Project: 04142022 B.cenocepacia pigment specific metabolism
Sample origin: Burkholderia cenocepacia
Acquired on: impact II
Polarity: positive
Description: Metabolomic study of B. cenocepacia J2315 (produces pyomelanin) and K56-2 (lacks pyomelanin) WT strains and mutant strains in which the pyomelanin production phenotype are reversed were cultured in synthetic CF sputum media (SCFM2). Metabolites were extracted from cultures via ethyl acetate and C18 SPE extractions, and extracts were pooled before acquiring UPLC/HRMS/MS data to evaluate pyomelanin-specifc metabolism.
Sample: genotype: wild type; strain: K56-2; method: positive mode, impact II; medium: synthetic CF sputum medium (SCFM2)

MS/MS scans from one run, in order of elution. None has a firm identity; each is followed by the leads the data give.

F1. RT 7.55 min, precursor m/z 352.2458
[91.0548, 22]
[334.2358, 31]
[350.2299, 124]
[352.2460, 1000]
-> Best ion formula, uncertain: C18H35NNaO4+.

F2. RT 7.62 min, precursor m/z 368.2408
[197.1073, 25]
[253.1713, 117]
[268.2279, 121] C16H30NO2+
[308.2190, 49] C16H31NNaO3+ (loss of C2H4O2)
[368.2400, 1000] precursor
-> Best ion formula, uncertain: C18H35NNaO5+. (p = 0.56)

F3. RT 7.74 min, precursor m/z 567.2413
[209.0789, 107] C9H14NaO4+
[295.1151, 1000] C13H20NaO6+
[296.1186, 139]
-> Best ion formula, uncertain: C26H40NaO12+. (p = 0.73)

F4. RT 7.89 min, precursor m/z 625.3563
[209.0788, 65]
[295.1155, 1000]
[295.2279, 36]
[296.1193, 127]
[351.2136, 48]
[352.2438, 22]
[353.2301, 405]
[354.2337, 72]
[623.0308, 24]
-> Not annotated.

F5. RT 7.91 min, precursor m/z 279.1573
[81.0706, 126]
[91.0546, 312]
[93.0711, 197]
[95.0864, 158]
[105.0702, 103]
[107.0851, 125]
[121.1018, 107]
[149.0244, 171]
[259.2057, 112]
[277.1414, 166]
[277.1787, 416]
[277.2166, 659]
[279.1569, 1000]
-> Best ion formula, uncertain: C14H24NaO4+. A better scan would help confirm this.

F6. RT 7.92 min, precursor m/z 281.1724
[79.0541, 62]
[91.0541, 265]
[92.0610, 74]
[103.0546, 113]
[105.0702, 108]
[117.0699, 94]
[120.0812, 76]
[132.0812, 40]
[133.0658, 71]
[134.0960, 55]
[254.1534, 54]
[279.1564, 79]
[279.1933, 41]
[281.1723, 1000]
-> By mass alone: 134.0960 C9H12N+, 132.0812 C9H10N+, 120.0812 C8H10N+, 79.0541 C6H7+. Often a marker: 120.0812 (phenylalanine immonium); isomers are possible.

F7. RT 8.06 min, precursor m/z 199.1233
[81.0696, 36] C6H9+
[91.0548, 84] C7H7+
[94.0656, 79] C6H8N+
[115.0537, 86] C9H7+ (loss of C4H8N2)
[121.0764, 205] C7H9N2+ (loss of C6H6)
[156.0803, 78] C11H10N+ (loss of C2H5N)
[169.0769, 50] C11H9N2+ (loss of C2H6)
[183.0930, 148]
[184.0992, 166] C12H12N2+•
[199.1230, 1000] precursor
-> Likely formula C13H14N2 ([M+H]+, ion C13H15N2+). (p = 0.86)

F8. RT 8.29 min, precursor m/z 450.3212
[81.0702, 149] C6H9+
[133.1013, 157] C10H13+
[135.1176, 179] C10H15+
[137.0463, 149] C7H7NO2+•
[147.1169, 207] C11H15+
[158.0818, 160] C7H12NO3+
[159.1169, 145] C12H15+
[161.1334, 286] C12H17+
[175.1480, 177] C13H19+
[177.1277, 146] C12H17O+
[339.2693, 205] C24H35O+
[414.2999, 1000] C26H40NO3+ (loss of 2 H2O)
[415.3028, 309]
[432.3108, 331] C26H42NO4+ (loss of H2O)
-> Likely Glycoursodeoxycholic acid, CC(CCC(=O)NCC(=O)O)C1CCC2C3C(O)CC4CC(O)CCC4(C)C3CCC12C or a close isomer (C26H43NO5, [M+H]+). (p = 0.84).
Possible structures for C26H43NO5 [M+H]+ (probability): Glycohyodeoxycholic acid, CC(CCC(=O)NCC(=O)O)C1CCC2C3CC(O)C4CC(O)CCC4(C)C3CCC12C 0.10; Glycoursodeoxycholic acid, CC(CCC(=O)NCC(=O)O)C1CCC2C3C(O)CC4CC(O)CCC4(C)C3CCC12C 0.04; glycodeoxycholic acid, CC(CCC(=O)NCC(=O)O)C1CCC2C3CCC4CC(O)CCC4(C)C3CC(O)C12C 0.03; something else 0.83

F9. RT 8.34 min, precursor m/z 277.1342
[117.0675, 43]
[129.0694, 123] C10H9+
[130.0664, 49]
[144.0804, 66] C10H10N+
[145.0649, 47] C10H9O+
[154.0657, 43] C11H8N+
[156.0807, 127] C11H10N+
[172.0761, 133] C11H10NO+
[181.0764, 40] C12H9N2+ (loss of C6H8O)
[183.0915, 582] C12H11N2+ (loss of C6H6O)
[184.0947, 72]
[199.0866, 525] C12H11N2O+ (loss of C6H6)
[200.0898, 85]
[277.1341, 1000] precursor
-> Best ion formula, uncertain: C18H17N2O+. (p = 0.80)

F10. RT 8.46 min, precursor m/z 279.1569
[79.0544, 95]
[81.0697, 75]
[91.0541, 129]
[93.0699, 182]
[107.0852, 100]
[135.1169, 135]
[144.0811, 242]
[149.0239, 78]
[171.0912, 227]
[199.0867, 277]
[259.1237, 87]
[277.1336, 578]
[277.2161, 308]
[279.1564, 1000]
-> Composition C14H24NaO4+; not identified further. A better scan would help confirm this.

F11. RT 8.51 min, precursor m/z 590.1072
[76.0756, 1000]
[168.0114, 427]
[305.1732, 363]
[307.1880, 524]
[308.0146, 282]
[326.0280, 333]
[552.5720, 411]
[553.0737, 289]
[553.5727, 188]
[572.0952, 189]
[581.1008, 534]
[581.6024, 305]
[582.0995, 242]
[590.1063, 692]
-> Neutral losses: H2O to 572.0952. By mass alone: 76.0756 C3H10NO+.

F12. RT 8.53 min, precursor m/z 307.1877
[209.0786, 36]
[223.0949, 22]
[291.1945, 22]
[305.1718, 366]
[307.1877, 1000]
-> Best ion formula, uncertain: C16H28NaO4+.

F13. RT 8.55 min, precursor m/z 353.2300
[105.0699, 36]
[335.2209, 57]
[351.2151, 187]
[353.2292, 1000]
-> Best ion formula, uncertain: C18H34NaO5+. A better scan would help confirm this.

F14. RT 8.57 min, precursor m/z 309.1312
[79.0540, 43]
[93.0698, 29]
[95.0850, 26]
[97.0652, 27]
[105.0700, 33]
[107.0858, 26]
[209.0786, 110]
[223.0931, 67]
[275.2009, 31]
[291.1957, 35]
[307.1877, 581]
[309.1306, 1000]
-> Likely formula C14H22O6 ([M+Na]+, ion C14H22NaO6+).

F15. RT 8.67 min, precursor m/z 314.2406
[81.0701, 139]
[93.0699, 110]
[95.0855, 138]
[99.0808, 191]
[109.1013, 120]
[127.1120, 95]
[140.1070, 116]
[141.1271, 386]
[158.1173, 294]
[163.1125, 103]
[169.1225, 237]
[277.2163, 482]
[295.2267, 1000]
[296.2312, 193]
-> Composition C18H33O4+; not identified further. The selected precursor is its M+1 isotope peak. (p = 0.94)
